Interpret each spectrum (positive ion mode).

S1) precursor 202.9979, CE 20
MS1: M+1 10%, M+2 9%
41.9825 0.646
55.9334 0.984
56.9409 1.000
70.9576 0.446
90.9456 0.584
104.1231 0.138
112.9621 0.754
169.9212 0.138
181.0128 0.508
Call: Reads as inorganic or metal-containing ion. RT = 22.0 min

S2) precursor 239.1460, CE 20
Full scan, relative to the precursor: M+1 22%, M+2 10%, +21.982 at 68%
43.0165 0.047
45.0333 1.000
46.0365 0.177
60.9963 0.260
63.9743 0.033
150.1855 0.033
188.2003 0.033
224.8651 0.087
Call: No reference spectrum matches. Ranked ion formulas (unconfirmed): C10H23O6+ (score 0.19, explains 41%). Small ions: 45.0333 C2H5O+. RT = 22.0 min

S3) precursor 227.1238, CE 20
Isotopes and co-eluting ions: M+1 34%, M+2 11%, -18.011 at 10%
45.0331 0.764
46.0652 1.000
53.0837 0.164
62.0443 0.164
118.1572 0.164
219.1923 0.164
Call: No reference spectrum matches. No confident formula. Small ions: 46.0652 C2H8N+, 45.0331 C2H5O+. RT = 22.0 min

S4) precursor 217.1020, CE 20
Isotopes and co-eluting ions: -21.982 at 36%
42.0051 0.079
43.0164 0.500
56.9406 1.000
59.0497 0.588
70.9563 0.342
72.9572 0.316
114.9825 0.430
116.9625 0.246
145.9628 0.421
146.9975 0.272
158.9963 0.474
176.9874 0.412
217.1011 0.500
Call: Reads as inorganic or metal-containing ion. This scan alone may not settle the call. RT = 22.0 min

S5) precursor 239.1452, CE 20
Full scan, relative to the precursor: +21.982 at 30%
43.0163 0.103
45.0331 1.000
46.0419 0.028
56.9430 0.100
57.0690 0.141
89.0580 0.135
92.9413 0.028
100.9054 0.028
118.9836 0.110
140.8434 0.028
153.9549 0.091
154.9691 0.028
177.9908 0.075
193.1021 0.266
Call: C10H23O6+; most likely C10H22O6 as [M+H]+. No structure assigned. This scan alone may not settle the call. RT = 22.0 min.
Chance of each structure for C10H22O6 [M+H]+: pentaethylene glycol, OCCOCCOCCOCCOCCO: 46%; something else: 54%
Peaks: m/z 43.0163 C2H3O+; m/z 45.0331 C2H5O+; m/z 57.0690 C4H9+; m/z 89.0580 C4H9O2+

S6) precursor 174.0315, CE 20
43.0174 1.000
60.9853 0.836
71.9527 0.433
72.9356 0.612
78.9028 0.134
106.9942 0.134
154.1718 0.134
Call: Tentative composition C5H8N3O2S+. This scan alone may not settle the call. RT = 22.0 min.
Chance of each structure for C5H7N3O2S [M+H]+: Tiazotic acid, Cc1nc(SCC(=O)O)n[nH]1: 18%; something else: 82%
Peaks: m/z 43.0174 C2H3O+

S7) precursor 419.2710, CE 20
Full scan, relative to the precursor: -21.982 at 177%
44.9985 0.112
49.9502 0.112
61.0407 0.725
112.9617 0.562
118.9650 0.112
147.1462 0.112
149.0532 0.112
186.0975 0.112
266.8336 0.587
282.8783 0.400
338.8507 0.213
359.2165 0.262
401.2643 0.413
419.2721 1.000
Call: Tentative composition C23H40NaO5+. This ion alone may not settle the call. Some main peaks are unassigned, so the spectrum may be mixed. RT = 22.0 min

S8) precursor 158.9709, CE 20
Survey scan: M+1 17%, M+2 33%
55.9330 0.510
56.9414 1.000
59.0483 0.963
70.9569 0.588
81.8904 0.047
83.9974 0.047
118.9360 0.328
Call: Reads as inorganic or metal-containing ion. This scan alone may not settle the call. RT = 22.0 min

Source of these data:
Source: Homo sapiens
Mass spectrometer: Bruker TIMS tof MS
Extract: untreated raw urine
Material: urine
Sample: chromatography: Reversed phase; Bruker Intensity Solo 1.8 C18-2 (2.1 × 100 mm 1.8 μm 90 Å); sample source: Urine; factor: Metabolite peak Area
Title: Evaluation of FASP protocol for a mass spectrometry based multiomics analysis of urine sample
